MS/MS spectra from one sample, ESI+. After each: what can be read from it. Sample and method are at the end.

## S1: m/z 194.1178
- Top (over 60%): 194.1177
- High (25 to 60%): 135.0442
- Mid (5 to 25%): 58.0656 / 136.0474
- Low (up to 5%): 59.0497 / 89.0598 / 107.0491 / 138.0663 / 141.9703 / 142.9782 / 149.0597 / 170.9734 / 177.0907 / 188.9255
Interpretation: [M]+ of C11H16NO2; a weak lead is (4-carboxyphenyl)methyl-trimethylazanium, C[N+](C)(C)Cc1ccc(C(=O)O)cc1 or something close to it. Retention 0.1 min.
Peaks:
- 58.0656 C3H8N+ (loss of C8H8O2)
- 59.0497 C3H7O+ (loss of C8H9NO)
- 107.0491 C7H7O+ (loss of C4H9NO)
- 135.0442 C8H7O2+ (loss of C3H9N)
- 194.1177 precursor
Structure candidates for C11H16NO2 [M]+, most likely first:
- (4-carboxyphenyl)methyl-trimethylazanium, C[N+](C)(C)Cc1ccc(C(=O)O)cc1 (39%)
- (3-carboxyphenyl)methyl-trimethylazanium, C[N+](C)(C)Cc1cccc(C(=O)O)c1 (6%)
- not listed (55%)

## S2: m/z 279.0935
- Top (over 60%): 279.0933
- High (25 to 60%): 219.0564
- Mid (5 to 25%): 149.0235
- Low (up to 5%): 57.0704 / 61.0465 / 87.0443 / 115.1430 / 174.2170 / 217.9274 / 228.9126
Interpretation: Ion formula C18H16OP+; adduct and structure open. Retention 0.1 min.

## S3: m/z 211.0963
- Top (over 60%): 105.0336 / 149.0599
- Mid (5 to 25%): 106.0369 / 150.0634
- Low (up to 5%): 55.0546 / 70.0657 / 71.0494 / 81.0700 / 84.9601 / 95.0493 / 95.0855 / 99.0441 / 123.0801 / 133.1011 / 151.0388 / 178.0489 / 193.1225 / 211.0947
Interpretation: [M+H]+ of C11H14O4; a weak lead is 2-(2-Hydroxyethoxy)ethyl benzoate, O=C(OCCOCCO)c1ccccc1 or something close to it. Retention 0.1 min.
Peaks:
- 105.0336 C7H5O+ (loss of C4H10O3)
- 149.0599 C9H9O2+ (loss of C2H6O2)
- 211.0947 precursor
Structure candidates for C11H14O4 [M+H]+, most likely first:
- 2-(2-Hydroxyethoxy)ethyl benzoate, O=C(OCCOCCO)c1ccccc1 (44%)
- not listed (56%)

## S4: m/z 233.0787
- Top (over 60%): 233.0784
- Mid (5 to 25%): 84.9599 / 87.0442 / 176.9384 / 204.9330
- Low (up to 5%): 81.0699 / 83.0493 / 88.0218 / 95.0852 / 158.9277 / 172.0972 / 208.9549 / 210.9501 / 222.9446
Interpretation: Likely inorganic or metal-containing ion. A better scan would help confirm this. Retention 0.1 min.

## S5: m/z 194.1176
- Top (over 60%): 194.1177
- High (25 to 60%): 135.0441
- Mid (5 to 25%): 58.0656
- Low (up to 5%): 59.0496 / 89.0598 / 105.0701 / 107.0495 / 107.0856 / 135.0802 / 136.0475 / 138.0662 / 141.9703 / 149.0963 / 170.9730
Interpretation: [M]+ of C11H16NO2; a weak lead is (4-carboxyphenyl)methyl-trimethylazanium, C[N+](C)(C)Cc1ccc(C(=O)O)cc1 or something close to it. Retention 0.2 min.
Peaks:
- 58.0656 C3H8N+ (loss of C8H8O2)
- 59.0496 C3H7O+ (loss of C8H9NO)
- 107.0495 C7H7O+ (loss of C4H9NO)
- 135.0441 C8H7O2+ (loss of C3H9N)
- 194.1177 precursor
Structure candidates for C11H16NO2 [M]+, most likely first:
- (4-carboxyphenyl)methyl-trimethylazanium, C[N+](C)(C)Cc1ccc(C(=O)O)cc1 (39%)
- (3-carboxyphenyl)methyl-trimethylazanium, C[N+](C)(C)Cc1cccc(C(=O)O)c1 (6%)
- not listed (55%)

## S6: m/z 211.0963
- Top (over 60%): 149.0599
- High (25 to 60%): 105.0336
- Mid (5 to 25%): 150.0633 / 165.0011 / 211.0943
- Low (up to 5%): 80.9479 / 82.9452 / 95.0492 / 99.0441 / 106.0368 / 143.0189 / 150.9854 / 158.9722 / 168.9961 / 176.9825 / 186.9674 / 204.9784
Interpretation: [M+H]+ of C11H14O4; a weak lead is 2-(2-Hydroxyethoxy)ethyl benzoate, O=C(OCCOCCO)c1ccccc1 or something close to it. Retention 0.2 min.
Peaks:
- 105.0336 C7H5O+ (loss of C4H10O3)
- 149.0599 C9H9O2+ (loss of C2H6O2)
- 211.0943 precursor
Structure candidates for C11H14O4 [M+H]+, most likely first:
- 2-(2-Hydroxyethoxy)ethyl benzoate, O=C(OCCOCCO)c1ccccc1 (44%)
- not listed (56%)

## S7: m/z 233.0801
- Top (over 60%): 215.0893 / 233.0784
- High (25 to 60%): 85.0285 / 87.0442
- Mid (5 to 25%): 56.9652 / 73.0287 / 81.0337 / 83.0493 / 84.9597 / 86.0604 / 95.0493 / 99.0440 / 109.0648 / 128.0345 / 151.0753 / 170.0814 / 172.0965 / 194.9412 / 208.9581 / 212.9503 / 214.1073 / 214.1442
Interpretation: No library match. No formula scored well. By mass alone: 170.0814 C8H12NO3+, 109.0648 C7H9O+, 99.0440 C5H7O2+, 95.0493 C6H7O+, 87.0442 C4H7O2+, 86.0604 C4H8NO+, 85.0285 C4H5O2+, 83.0493 C5H7O+, 81.0337 C5H5O+, 73.0287 C3H5O2+. Retention 0.4 min.

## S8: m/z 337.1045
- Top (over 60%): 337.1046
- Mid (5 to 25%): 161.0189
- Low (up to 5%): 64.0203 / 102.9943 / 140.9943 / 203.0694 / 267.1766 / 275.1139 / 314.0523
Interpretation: Tentative composition C18H18NaO5+. Retention 0.4 min.

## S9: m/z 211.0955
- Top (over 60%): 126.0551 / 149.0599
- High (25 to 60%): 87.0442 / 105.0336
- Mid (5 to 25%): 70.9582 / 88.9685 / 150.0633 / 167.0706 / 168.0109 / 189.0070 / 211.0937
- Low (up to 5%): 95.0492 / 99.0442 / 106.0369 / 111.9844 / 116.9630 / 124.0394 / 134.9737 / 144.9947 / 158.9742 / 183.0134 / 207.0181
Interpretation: Tentative composition C11H15O4+. A better scan would help confirm this. Retention 0.5 min.
Peaks:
- 87.0442 C4H7O2+ (loss of C7H8O2)
- 105.0336 C7H5O+ (loss of C4H10O3)
- 149.0599 C9H9O2+ (loss of C2H6O2)
- 167.0706 C9H11O3+ (loss of C2H4O)
Structure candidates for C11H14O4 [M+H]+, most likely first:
- 2-(2-Hydroxyethoxy)ethyl benzoate, O=C(OCCOCCO)c1ccccc1 (30%)
- not listed (70%)

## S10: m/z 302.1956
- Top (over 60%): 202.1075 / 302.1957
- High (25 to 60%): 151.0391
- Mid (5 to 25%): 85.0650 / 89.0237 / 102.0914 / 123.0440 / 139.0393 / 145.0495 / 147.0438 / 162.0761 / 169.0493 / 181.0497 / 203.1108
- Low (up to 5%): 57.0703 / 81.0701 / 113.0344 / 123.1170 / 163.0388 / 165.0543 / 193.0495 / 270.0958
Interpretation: Tentative composition C15H28NO5+. Retention 0.5 min.
Peaks:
- 57.0703 C4H9+
- 85.0650 C5H9O+
- 89.0237 C3H5O3+
- 102.0914 C5H12NO+
- 123.0440 C7H7O2+ (loss of C8H21NO3)
- 123.1170 C9H15+ (loss of C6H13NO5)
- 139.0393 C7H7O3+ (loss of C8H21NO2)
- 145.0495 C6H9O4+ (loss of C9H19NO)
- 147.0438 C9H7O2+ (loss of C6H21NO3)
- 151.0391 C8H7O3+ (loss of C7H21NO2)
- 162.0761 C6H12NO4+ (loss of C9H16O)
- 165.0543 C9H9O3+ (loss of C6H19NO2)
- 202.1075 C9H16NO4+ (loss of C6H12O)
- 302.1957 precursor
Structure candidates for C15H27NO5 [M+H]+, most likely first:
- CC1(C)CC(O)CC(C)(C)N1CCOC(=O)CCC(=O)O (22%)
- CC1(C)CC(O)CC(C)(C)N1CCOC(=O)CCOC=O (8%)
- not listed (70%)

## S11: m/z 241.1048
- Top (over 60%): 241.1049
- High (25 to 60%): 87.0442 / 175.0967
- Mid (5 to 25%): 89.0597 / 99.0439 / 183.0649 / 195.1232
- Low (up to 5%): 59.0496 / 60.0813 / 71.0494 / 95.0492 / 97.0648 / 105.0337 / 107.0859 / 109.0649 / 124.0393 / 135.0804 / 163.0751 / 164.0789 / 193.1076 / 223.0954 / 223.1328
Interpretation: Tentative composition C10H18NaO5+. This ion alone may not settle the call. Retention 0.6 min.
Peaks:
- 59.0496 C3H7O+ (loss of C7H11NaO4)
- 71.0494 C4H7O+ (loss of C6H11NaO4)
- 87.0442 C4H7O2+ (loss of C6H11NaO3)
- 89.0597 C4H9O2+ (loss of C6H9NaO3)
- 95.0492 C6H7O+ (loss of C4H11NaO4)
- 97.0648 C6H9O+ (loss of C4H9NaO4)
- 99.0439 C5H7O2+ (loss of C5H11NaO3)
- 105.0337 C7H5O+ (loss of C3H13NaO4)
- 109.0649 C7H9O+ (loss of C3H9NaO4)
- 135.0804 C9H11O+ (loss of CH7NaO4)
- 175.0967 C8H15O4+ (loss of C2H3NaO)
- 241.1049 precursor

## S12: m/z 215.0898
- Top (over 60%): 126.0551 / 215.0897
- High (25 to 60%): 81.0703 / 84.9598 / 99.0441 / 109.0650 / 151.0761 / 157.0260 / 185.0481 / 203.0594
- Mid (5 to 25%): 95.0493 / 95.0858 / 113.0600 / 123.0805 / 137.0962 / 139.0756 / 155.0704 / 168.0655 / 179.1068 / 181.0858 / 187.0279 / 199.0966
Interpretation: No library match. No formula scored well. By mass alone: 155.0704 C8H11O3+, 137.0962 C9H13O+, 123.0805 C8H11O+, 113.0600 C6H9O2+, 109.0650 C7H9O+, 99.0441 C5H7O2+, 95.0858 C7H11+, 95.0493 C6H7O+, 81.0703 C6H9+. Retention 0.6 min.

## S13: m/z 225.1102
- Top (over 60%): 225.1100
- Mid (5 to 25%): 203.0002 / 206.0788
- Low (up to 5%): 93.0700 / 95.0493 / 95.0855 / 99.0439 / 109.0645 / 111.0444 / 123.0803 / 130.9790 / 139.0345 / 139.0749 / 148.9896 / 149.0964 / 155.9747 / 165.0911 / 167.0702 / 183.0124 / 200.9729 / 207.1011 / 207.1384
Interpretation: C10H18NaO4+; most likely C10H18O4 as [M+Na]+. No structure assigned. Retention 0.7 min.

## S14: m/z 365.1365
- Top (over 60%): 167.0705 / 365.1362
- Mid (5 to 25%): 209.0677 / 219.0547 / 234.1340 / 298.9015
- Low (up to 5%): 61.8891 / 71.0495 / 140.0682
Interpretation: Tentative composition C20H22NaO5+. This ion alone may not settle the call. Retention 0.7 min.
Peaks:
- 71.0495 C4H7O+
- 167.0705 C9H11O3+ (loss of C11H11NaO2)
- 365.1362 precursor

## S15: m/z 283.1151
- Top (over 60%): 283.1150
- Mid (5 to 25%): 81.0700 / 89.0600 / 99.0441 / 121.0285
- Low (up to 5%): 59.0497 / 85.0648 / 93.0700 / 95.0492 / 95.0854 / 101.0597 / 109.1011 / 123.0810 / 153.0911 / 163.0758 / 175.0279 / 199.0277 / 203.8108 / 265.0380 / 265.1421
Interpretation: Tentative composition C12H20NaO6+. Retention 0.7 min.
Peaks:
- 59.0497 C3H7O+
- 81.0700 C6H9+
- 85.0648 C5H9O+ (loss of C7H11NaO5)
- 89.0600 C4H9O2+ (loss of C8H11NaO4)
- 93.0700 C7H9+ (loss of C5H11NaO6)
- 95.0492 C6H7O+ (loss of C6H13NaO5)
- 95.0854 C7H11+ (loss of C5H9NaO6)
- 99.0441 C5H7O2+ (loss of C7H13NaO4)
- 101.0597 C5H9O2+ (loss of C7H11NaO4)
- 109.1011 C8H13+ (loss of C4H7NaO6)
- 121.0285 C7H5O2+ (loss of C5H15NaO4)
- 123.0810 C8H11O+ (loss of C4H9NaO5)
- 153.0911 C9H13O2+ (loss of C3H7NaO4)
- 163.0758 C10H11O2+ (loss of C2H9NaO4)
- 283.1150 precursor

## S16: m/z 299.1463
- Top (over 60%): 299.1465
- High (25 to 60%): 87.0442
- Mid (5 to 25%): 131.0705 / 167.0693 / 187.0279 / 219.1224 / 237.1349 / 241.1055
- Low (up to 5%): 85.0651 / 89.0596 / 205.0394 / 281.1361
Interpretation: Tentative composition C13H24NaO6+. A better scan would help confirm this. Retention 0.7 min.
Peaks:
- 87.0442 C4H7O2+
- 89.0596 C4H9O2+
- 131.0705 C6H11O3+ (loss of C7H13NaO3)
- 219.1224 C10H19O5+ (loss of C3H5NaO)
- 241.1055 C10H18NaO5+ (loss of C3H6O)
- 281.1361 C13H22NaO5+ (loss of H2O)
- 299.1465 precursor

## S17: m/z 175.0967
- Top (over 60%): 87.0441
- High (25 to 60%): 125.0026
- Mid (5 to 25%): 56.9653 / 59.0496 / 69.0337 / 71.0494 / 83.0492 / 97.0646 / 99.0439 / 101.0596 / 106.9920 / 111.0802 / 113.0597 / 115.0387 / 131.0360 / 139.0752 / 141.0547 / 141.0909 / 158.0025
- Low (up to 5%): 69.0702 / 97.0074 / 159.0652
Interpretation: C8H15O4+; most likely C8H14O4 as [M+H]+. No structure assigned. Retention 0.7 min.
Peaks:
- 59.0496 C3H7O+ (loss of C5H8O3)
- 69.0337 C4H5O+ (loss of C4H10O3)
- 69.0702 C5H9+ (loss of C3H6O4)
- 71.0494 C4H7O+ (loss of C4H8O3)
- 83.0492 C5H7O+ (loss of C3H8O3)
- 87.0441 C4H7O2+ (loss of C4H8O2)
- 97.0646 C6H9O+ (loss of C2H6O3)
- 99.0439 C5H7O2+ (loss of C3H8O2)
- 101.0596 C5H9O2+ (loss of C3H6O2)
- 111.0802 C7H11O+ (loss of CH2O2 + H2O)
- 113.0597 C6H9O2+ (loss of C2H6O2)
- 115.0387 C5H7O3+ (loss of C3H8O)
- 139.0752 C8H11O2+ (loss of 2 H2O)
- 141.0547 C7H9O3+ (loss of CH6O)
- 159.0652 C7H11O4+ (loss of CH4)

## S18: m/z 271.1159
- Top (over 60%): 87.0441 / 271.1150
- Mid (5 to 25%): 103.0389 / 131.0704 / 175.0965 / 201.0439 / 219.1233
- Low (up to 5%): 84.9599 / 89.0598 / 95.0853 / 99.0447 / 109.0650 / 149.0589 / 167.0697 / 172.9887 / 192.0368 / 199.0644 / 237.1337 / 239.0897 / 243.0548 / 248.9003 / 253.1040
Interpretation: Tentative composition C11H20NaO6+. Retention 0.7 min.
Peaks:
- 87.0441 C4H7O2+ (loss of C7H13NaO4)
- 103.0389 C4H7O3+ (loss of C7H13NaO3)
- 131.0704 C6H11O3+ (loss of C5H9NaO3)
- 175.0965 C8H15O4+ (loss of C3H5NaO2)
- 219.1233 C10H19O5+ (loss of CHNaO)
- 239.0897 C10H16NaO5+ (loss of CH4O)
- 271.1150 precursor

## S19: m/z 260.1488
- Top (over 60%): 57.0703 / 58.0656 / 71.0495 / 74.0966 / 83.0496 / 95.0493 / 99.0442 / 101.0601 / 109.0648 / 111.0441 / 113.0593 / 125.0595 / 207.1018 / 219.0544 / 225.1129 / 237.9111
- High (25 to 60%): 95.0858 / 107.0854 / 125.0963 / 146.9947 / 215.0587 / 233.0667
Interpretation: Tentative composition C12H22NO5+. Retention 0.8 min.
Peaks:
- 57.0703 C4H9+
- 58.0656 C3H8N+
- 71.0495 C4H7O+ (loss of C8H15NO4)
- 74.0966 C4H12N+ (loss of C8H10O5)
- 83.0496 C5H7O+ (loss of C7H15NO4)
- 95.0493 C6H7O+ (loss of C6H15NO4)
- 95.0858 C7H11+ (loss of C5H11NO5)
- 99.0442 C5H7O2+ (loss of C7H15NO3)
- 101.0601 C5H9O2+ (loss of C7H13NO3)
- 107.0854 C8H11+ (loss of C4H11NO5)
- 109.0648 C7H9O+ (loss of C5H13NO4)
- 111.0441 C6H7O2+ (loss of C6H15NO3)
- 113.0593 C6H9O2+ (loss of C6H13NO3)
- 125.0595 C7H9O2+ (loss of C5H13NO3)
- 125.0963 C8H13O+ (loss of C4H9NO4)
- 207.1018 C12H15O3+ (loss of 2 H2O + NH3)
- 225.1129 C12H17O4+ (loss of H2O + NH3)
Structure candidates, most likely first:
- COC(=O)CC1CCC2NCC(O)COCC2O1 as [M+H]+ (6%)
- COC(=O)C=C(C)C=CC1OC(C)OCC1O as [M+NH4]+ (4%)
- not listed (90%)

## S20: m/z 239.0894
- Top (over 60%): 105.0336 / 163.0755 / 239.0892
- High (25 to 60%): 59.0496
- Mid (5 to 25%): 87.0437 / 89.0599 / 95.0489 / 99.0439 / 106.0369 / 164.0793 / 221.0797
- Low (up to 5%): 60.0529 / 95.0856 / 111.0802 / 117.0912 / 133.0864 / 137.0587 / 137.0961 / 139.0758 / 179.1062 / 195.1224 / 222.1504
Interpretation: Tentative composition C10H16NaO5+. A better scan would help confirm this. Retention 0.8 min.
Peaks:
- 59.0496 C3H7O+ (loss of C7H9NaO4)
- 87.0437 C4H7O2+ (loss of C6H9NaO3)
- 89.0599 C4H9O2+ (loss of C6H7NaO3)
- 95.0489 C6H7O+ (loss of C4H9NaO4)
- 99.0439 C5H7O2+ (loss of C5H9NaO3)
- 105.0336 C7H5O+ (loss of C3H11NaO4)
- 163.0755 C10H11O2+ (loss of H5NaO3)
- 221.0797 C10H14NaO4+ (loss of H2O)
- 239.0892 precursor

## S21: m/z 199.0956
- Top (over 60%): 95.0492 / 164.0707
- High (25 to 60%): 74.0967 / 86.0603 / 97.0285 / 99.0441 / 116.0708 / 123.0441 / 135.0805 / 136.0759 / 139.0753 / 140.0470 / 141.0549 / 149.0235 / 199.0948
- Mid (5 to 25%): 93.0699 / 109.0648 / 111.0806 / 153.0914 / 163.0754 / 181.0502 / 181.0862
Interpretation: C10H15O4+; most likely C10H14O4 as [M+H]+. No structure assigned. Retention 0.8 min.
Peaks:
- 93.0699 C7H9+ (loss of C3H6O4)
- 95.0492 C6H7O+ (loss of C4H8O3)
- 97.0285 C5H5O2+ (loss of C5H10O2)
- 99.0441 C5H7O2+ (loss of C5H8O2)
- 109.0648 C7H9O+ (loss of C3H6O3)
- 111.0806 C7H11O+ (loss of C3H4O3)
- 123.0441 C7H7O2+ (loss of C3H8O2)
- 135.0805 C9H11O+ (loss of CH2O2 + H2O)
- 139.0753 C8H11O2+ (loss of C2H4O2)
- 140.0470 C7H8O3+•
- 141.0549 C7H9O3+ (loss of C3H6O)
- 153.0914 C9H13O2+ (loss of CH2O2)
- 163.0754 C10H11O2+ (loss of 2 H2O)
- 181.0862 C10H13O3+ (loss of H2O)
- 199.0948 precursor

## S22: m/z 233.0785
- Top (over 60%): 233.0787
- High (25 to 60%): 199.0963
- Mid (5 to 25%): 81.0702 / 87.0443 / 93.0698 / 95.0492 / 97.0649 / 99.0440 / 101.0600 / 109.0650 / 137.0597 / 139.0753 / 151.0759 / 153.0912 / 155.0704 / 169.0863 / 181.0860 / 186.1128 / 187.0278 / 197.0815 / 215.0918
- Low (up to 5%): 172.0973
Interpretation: Tentative composition C11H14NaO4+. A better scan would help confirm this. Retention 0.9 min.
Peaks:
- 81.0702 C6H9+ (loss of C5H5NaO4)
- 87.0443 C4H7O2+ (loss of C7H7NaO2)
- 93.0698 C7H9+ (loss of C4H5NaO4)
- 95.0492 C6H7O+ (loss of C5H7NaO3)
- 97.0649 C6H9O+ (loss of C5H5NaO3)
- 99.0440 C5H7O2+ (loss of C6H7NaO2)
- 101.0600 C5H9O2+ (loss of C6H5NaO2)
- 109.0650 C7H9O+ (loss of C4H5NaO3)
- 137.0597 C8H9O2+ (loss of C3H5NaO2)
- 139.0753 C8H11O2+ (loss of C3H3NaO2)
- 151.0759 C9H11O2+ (loss of C2H3NaO2)
- 153.0912 C9H13O2+ (loss of C2HNaO2)
- 155.0704 C8H11O3+ (loss of C3H3NaO)
- 169.0863 C9H13O3+ (loss of C2HNaO)
- 181.0860 C10H13O3+ (loss of CHNaO)
- 197.0815 C10H13O4+ (loss of CHNa)
- 233.0787 precursor

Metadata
Organism: Homo sapiens
Mass spectrometer: Q Exactive
Run details: method: C18 reverse phase, positive ESI, Q Exactive; extract: ethanol-water (9:1); time: day 3; material: oral cavity swab
Tags: SEED, untargeted metabolomics, fecal
